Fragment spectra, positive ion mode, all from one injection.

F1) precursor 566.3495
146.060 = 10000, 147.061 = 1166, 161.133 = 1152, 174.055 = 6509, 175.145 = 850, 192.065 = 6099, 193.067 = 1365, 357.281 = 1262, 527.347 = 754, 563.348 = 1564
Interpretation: C34H48NO6+; most likely C34H47NO6 as [M+H]+. No structure assigned. Eluted at 6.9 min.
Candidates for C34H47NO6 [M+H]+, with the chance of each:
- CC(CCC(=O)O)C1CCC2C3C(O)CC4CC(OC(=O)CC5C(=O)Nc6ccccc65)CCC4(C)C3CCC12C (in silico): 0.17
- CC(CCC(=O)O)C1CCC2C3CC(O)C4CC(OC(=O)CC5C(=O)Nc6ccccc65)CCC4(C)C3CCC12C (in silico): 0.05
- none of these: 0.78
Fragment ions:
- 146.060: C9H8NO+
- 161.133: C12H17+
- 174.055: C10H8NO2+
- 192.065: C10H10NO3+
- 357.281: C24H37O2+

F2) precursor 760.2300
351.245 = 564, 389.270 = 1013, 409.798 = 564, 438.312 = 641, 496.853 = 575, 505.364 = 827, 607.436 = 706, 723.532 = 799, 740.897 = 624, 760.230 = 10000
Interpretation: Ion formula probably C32H42NO20+. Eluted at 11.6 min.

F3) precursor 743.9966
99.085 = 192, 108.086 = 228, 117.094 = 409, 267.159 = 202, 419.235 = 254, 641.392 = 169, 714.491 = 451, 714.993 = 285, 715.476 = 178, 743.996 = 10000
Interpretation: Not annotated. Eluted at 8.5 min.

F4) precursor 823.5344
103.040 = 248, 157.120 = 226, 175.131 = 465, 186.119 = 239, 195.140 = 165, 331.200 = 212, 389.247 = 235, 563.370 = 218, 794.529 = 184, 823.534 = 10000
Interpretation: By mass alone: 103.040 C4H7O3+. Eluted at 8.8 min.

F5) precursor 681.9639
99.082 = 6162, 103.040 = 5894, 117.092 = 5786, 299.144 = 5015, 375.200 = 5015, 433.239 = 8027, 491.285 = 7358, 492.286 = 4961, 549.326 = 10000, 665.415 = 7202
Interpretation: By mass alone: 117.092 C6H13O2+, 103.040 C4H7O3+. Eluted at 8.3 min.

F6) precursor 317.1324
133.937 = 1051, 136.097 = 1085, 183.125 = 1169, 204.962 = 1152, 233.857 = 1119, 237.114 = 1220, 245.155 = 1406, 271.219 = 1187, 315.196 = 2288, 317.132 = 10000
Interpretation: By mass alone: 136.097 C5H14NO3+. Eluted at 12.2 min.

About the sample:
Organism: Mus musculus
Instrument: maXis
Sample: time: day after treatment: d10; treatment stage: Post-treatment; treatment: 2FL in drinking water; method: C18 reverse phase, positive ESI LC-MS/MS; material: feces
